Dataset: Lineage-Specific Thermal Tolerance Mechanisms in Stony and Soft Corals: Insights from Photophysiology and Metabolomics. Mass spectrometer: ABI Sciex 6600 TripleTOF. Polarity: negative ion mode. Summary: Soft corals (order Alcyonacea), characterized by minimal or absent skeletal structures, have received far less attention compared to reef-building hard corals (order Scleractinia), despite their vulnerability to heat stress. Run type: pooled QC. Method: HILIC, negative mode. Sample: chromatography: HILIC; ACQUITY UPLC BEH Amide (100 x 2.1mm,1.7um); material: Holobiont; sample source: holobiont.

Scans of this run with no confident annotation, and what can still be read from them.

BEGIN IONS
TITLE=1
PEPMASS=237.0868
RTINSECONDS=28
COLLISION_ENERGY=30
65.9983 999 C3NO- (loss of C8H13NO3)
68.0170 31
96.9596 583
112.0386 89 C5H6NO2- (loss of C6H7NO2)
116.0534 50
126.0231 21
126.0326 21
165.0096 24
182.0548 38
END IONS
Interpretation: Likely formula C11H14N2O4 ([M-H]-, ion C11H13N2O4-). This scan alone may not settle the call.

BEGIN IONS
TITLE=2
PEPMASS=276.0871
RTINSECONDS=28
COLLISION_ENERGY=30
41.0042 154 C2HO-
65.9981 205 C3NO-
96.9590 243
144.0445 238 C9H6NO- (loss of C5H8O4)
159.0335 136
174.0554 999 C10H8NO2- (loss of C4H6O3)
188.0320 412
188.0709 330 C11H10NO2- (loss of C3H4O3)
216.0644 684 C12H10NO3- (loss of C2H4O2)
219.0625 160
END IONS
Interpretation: Tentative composition C14H14NO5-.

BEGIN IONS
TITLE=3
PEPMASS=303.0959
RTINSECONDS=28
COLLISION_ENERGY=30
144.0442 165 C9H6NO- (loss of C6H9NO4)
159.0392 118 C5H7N2O4- (loss of C10H8O)
172.0402 165 C10H6NO2- (loss of C5H9NO3)
174.0551 720 C10H8NO2- (loss of C5H7NO3)
188.0349 470 C10H6NO3- (loss of C5H9NO2)
188.0715 260 C11H10NO2- (loss of C4H5NO3)
216.0654 999 C12H10NO3- (loss of C3H5NO2)
218.0817 83 C12H12NO3- (loss of C3H3NO2)
219.0681 104
297.1523 76
END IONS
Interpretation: Likely formula C15H16N2O5 ([M-H]-, ion C15H15N2O5-).

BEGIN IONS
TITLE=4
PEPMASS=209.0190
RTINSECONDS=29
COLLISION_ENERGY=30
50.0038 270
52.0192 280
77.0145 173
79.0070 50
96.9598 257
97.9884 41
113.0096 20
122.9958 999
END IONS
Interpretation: Ranked ion formulas (unconfirmed): C8H5N2O5- 0.82. If right, neutral C8H6N2O5, [M-H]-. Under C8H5N2O5-: assigned ions: 97.9884 C3NO3-, 77.0145 C4HN2-, 52.0192 C3H2N-, 50.0038 C3N-. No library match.

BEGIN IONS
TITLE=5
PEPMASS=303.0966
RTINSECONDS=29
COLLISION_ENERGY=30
144.0446 218 C9H6NO- (loss of C6H9NO4)
146.0234 104
159.0421 99 C5H7N2O4- (loss of C10H8O)
172.0396 281 C10H6NO2- (loss of C5H9NO3)
174.0547 793 C10H8NO2- (loss of C5H7NO3)
188.0345 427 C10H6NO3- (loss of C5H9NO2)
188.0695 173 C11H10NO2- (loss of C4H5NO3)
200.0345 236 C11H6NO3- (loss of C4H9NO2)
216.0653 999 C12H10NO3- (loss of C3H5NO2)
219.0648 160 C12H11O4- (loss of C3H4N2O)
END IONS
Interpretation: Likely formula C15H16N2O5 ([M-H]-, ion C15H15N2O5-).

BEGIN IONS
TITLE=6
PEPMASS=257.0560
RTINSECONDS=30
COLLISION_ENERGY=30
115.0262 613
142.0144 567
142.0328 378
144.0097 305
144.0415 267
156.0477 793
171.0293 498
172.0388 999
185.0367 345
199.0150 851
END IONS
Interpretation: Likely formula C13H10N2O4 ([M-H]-, ion C13H9N2O4-).

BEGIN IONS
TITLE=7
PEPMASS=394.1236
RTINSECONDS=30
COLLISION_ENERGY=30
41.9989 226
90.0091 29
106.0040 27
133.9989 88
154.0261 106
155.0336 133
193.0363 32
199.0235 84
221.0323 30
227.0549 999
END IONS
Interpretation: Ranked ion formulas (unconfirmed): C17H20N3O8- 0.59. If right, neutral C17H21N3O8, [M-H]-. Under C17H20N3O8-: main product ions: 227.0549 C10H11O6-, 199.0235 C8H7O6-, 155.0336 C7H7O4-, 154.0261 C5H4N3O3-, 41.9989 CNO-. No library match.

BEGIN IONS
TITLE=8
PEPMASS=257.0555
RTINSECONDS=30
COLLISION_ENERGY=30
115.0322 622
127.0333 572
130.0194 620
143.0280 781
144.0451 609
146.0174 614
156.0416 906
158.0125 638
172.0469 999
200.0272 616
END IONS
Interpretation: Tentative composition C13H9N2O4-. This scan alone may not settle the call.

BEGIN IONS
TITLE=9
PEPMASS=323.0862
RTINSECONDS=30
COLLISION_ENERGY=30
64.0193 31
65.9988 736 C3NO-
80.0143 45 C4H2NO-
108.0081 65
112.0394 999 C5H6NO2-
120.0088 587
139.0393 26
154.0487 24
162.0546 28
166.0487 50
END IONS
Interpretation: Tentative composition C14H15N2O7-.

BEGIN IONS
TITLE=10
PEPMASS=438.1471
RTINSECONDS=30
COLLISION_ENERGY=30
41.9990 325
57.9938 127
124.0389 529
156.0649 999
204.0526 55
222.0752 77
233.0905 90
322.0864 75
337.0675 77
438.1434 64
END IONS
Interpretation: Ranked ion formulas (unconfirmed): C23H24N3O4S- 0.24. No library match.

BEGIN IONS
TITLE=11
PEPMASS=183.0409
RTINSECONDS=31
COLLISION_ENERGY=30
41.0039 37
43.0203 36
45.0343 71
57.9939 36
68.9979 999 C3HO2- (loss of C4H6N2O2)
98.9650 31
109.0168 106
113.0227 100 C5H5O3- (loss of C2H2N2O)
113.0322 37
END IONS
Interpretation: Tentative composition C7H7N2O4-. Another ion of the same compound would help confirm this.

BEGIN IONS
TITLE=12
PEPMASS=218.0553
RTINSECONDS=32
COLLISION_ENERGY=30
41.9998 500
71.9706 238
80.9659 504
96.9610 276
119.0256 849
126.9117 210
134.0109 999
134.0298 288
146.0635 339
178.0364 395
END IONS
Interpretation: Formula: undetermined. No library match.

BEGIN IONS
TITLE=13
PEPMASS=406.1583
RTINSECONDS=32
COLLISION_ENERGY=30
124.0403 765 C6H6NO2-
156.0661 999 C7H10NO3-
END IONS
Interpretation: Tentative composition C19H24N3O7-.

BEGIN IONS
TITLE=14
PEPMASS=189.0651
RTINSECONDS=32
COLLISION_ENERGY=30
64.0192 999 C4H2N- (loss of C6H7NO2)
65.9996 30
79.9567 100
88.0084 23
89.0133 70
115.0284 443
143.0240 84
END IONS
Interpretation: Tentative composition C10H9N2O2-.

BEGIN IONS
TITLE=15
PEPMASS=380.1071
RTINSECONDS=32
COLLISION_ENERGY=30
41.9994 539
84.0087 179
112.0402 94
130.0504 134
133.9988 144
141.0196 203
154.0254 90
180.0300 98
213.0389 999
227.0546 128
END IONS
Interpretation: Low-mass fragments fit 84.0087 C3H2NO2-. Ranked ion formulas (unconfirmed): C19H17F3NO4- 0.21; C16H18N3O8- 0.09. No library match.

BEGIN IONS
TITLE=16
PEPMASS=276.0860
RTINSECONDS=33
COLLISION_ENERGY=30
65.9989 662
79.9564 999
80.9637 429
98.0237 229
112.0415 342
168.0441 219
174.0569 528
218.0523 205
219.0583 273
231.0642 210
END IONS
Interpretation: Neutral losses: CH3NO to 231.0642. Low-mass fragments fit 112.0415 C5H6NO2-. Formula: undetermined. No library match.

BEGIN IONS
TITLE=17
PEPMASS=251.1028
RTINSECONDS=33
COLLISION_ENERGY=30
52.0200 22
53.0266 25
54.0348 65 C3H4N- (loss of C9H11NO4)
65.9979 265 C3NO- (loss of C9H15NO3)
96.9594 34
98.0231 66 C4H4NO2- (loss of C8H11NO2)
112.0380 27
120.9585 25
126.0555 999 C6H8NO2- (loss of C6H7NO2)
149.0322 30
END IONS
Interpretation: Tentative composition C12H15N2O4-.

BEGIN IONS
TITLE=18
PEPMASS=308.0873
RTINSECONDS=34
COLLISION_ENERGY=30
41.9992 655 CNO-
109.0160 720
120.0086 326
139.9988 215
153.0424 204
167.0336 380 C8H7O4- (loss of C5H7N3O2)
192.0285 172 C9H6NO4- (loss of C4H8N2O2)
193.0368 999
213.0257 328
220.0477 223
END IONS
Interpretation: Likely formula C13H15N3O6 ([M-H]-, ion C13H14N3O6-). This scan alone may not settle the call.

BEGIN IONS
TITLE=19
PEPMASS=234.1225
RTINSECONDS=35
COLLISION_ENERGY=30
52.0188 531 C3H2N- (loss of C9H14N2O2)
64.0202 280 C4H2N- (loss of C8H14N2O2)
65.0221 279
82.0651 999 C5H8N- (loss of C7H8N2O2)
90.0335 253 C6H4N- (loss of C6H12N2O2)
124.0400 266 C6H6NO2- (loss of C6H10N2)
126.0565 193 C6H8NO2- (loss of C6H8N2)
161.0730 284 C9H9N2O- (loss of C3H7NO)
162.0551 358 C9H8NO2- (loss of C3H8N2)
207.1118 907 C11H15N2O2- (loss of HCN)
END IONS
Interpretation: Likely formula C12H17N3O2 ([M-H]-, ion C12H16N3O2-).

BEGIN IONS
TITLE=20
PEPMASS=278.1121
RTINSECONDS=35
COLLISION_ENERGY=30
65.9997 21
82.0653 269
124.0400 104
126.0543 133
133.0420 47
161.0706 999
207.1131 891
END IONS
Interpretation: Ranked ion formulas (unconfirmed): C13H16N3O4- 0.35. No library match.

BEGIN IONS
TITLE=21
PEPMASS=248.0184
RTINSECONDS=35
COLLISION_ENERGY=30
65.9983 999 C3NO- (loss of C8H6O5)
115.0432 80
139.9358 29
159.0296 25
188.0705 28
END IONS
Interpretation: Likely formula C11H7NO6 ([M-H]-, ion C11H6NO6-).

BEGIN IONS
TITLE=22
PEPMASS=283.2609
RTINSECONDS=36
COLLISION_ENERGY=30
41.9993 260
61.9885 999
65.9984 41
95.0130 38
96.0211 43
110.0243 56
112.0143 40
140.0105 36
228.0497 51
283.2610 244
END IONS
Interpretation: Ion formula C18H35O2-; adduct and structure open. This scan alone may not settle the call. Much of the strong signal is not assigned to this ion. The spectrum may be mixed.

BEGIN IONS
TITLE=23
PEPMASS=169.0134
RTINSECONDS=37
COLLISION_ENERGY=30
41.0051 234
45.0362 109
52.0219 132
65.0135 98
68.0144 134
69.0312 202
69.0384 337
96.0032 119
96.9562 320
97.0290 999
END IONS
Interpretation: Likely formula C7H6O5 ([M-H]-, ion C7H5O5-). Much of the strong signal is not assigned to this ion.

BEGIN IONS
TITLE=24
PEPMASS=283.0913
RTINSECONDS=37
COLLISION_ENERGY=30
41.9989 772 CNO-
61.9882 97
65.9986 58 C3NO-
110.0236 36
111.0432 74 C6H7O2- (loss of C6H8N2O4)
137.0123 69
137.9954 83
138.0194 32
167.0338 999 C8H7O4- (loss of C4H8N2O2)
228.0505 38
END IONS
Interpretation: Tentative composition C12H15N2O6-. Another ion of the same compound would help confirm this.

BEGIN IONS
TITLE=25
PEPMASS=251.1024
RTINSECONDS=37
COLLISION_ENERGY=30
59.0151 128 C2H3O2- (loss of C10H12N2O2)
65.9997 29
82.0686 22
126.0569 999 C6H8NO2- (loss of C6H7NO2)
END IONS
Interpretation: Tentative composition C12H15N2O4-.

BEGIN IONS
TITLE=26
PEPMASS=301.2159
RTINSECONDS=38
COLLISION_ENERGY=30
59.0140 999 C2H3O2-
65.9982 110
71.0138 65 C3H3O2-
113.0415 50
135.1163 67 C10H15- (loss of C10H14O2)
149.1330 62 C11H17- (loss of C9H12O2)
229.1963 83 C17H25- (loss of C3H4O2)
255.2296 75
257.2261 106 C19H29- (loss of CO2)
301.2140 136 C20H29O2- (precursor)
END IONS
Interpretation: A weak lead: FA 20:5, C20H30O2, [M-H]-.

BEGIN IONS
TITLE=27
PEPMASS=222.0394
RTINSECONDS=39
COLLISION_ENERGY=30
41.9997 80 CNO- (loss of C9H8O4)
52.0205 31
65.9998 999 C3NO- (loss of C7H8O4)
68.9984 53 C3HO2- (loss of C7H7NO3)
90.0337 32
92.0544 49
104.0203 26
108.0094 53
118.0294 70 C7H4NO- (loss of C3H4O4)
150.0164 31
END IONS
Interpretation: Likely formula C10H9NO5 ([M-H]-, ion C10H8NO5-).

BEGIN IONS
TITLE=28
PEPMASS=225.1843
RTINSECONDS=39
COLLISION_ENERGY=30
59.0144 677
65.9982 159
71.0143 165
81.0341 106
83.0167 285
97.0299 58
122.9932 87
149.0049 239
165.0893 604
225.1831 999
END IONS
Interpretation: Ion formula C14H25O2-; adduct and structure open. This scan alone may not settle the call.

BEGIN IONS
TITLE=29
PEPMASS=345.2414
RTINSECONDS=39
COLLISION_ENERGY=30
115.0419 288
129.0530 238
137.0984 524 C9H13O-
149.1325 401 C11H17- (loss of C11H16O3)
163.1500 916 C12H19- (loss of C10H14O3)
179.1451 579 C12H19O- (loss of C10H14O2)
197.1162 378 C11H17O3- (loss of C11H16)
283.2461 754
327.2317 270 C22H31O2- (loss of H2O)
345.2386 999
END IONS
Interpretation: Tentative composition C22H33O3-.

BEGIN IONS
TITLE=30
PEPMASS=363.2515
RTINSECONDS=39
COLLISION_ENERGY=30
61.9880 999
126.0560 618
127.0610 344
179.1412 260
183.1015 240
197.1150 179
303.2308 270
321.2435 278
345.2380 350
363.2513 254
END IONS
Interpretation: Ion formula C22H35O4-; adduct and structure open. This scan alone may not settle the call. Much of the strong signal is not assigned to this ion.

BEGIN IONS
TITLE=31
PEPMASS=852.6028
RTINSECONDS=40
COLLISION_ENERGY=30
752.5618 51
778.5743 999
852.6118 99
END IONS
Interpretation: Probably PC O-38:6, C46H82NO7P, as [M+CH3COO]-. The selected precursor is its M+2 isotope peak.

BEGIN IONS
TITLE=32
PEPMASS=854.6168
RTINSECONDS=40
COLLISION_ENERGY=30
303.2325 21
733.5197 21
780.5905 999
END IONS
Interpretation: Likely formula C46H86NO7P ([M+CH3COO]-, ion C48H89NO9P-).

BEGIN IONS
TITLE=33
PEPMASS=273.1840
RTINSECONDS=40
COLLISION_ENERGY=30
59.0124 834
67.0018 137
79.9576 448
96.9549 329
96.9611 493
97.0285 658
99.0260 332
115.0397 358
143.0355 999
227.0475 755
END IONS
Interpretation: Ion formula C16H26NaO2-; adduct and structure open. Another ion of the same compound would help confirm this. Much of the strong signal is not assigned to this ion. The spectrum may be mixed.

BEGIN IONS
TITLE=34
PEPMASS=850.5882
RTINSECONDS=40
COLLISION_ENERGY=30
327.2288 28
752.5594 102
776.5549 999 C45H79NO7P- (loss of C3H6O2)
850.5833 89
END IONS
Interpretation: Probably PC O-38:6, C46H82NO7P, as [M+CH3COO]-.
